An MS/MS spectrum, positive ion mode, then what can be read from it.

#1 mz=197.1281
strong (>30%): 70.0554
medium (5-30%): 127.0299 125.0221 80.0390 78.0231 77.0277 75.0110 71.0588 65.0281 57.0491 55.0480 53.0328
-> Best ion formula, uncertain: C10H17N2O2+. A better scan would help confirm this. Much of the strong signal is not assigned to this ion. RT = 60 s

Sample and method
Organism: Antarctic bacteria
MS platform: Agilent QTOF
Study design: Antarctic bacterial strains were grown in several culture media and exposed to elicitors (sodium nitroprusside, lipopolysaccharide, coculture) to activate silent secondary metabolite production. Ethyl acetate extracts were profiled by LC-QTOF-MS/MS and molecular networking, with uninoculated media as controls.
Run details: treatment: lipopolysaccharide (LPS); medium: IMA
Study: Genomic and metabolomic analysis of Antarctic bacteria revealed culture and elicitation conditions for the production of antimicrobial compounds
Keywords: Metabolome, Antarctic, Bacteria
Repository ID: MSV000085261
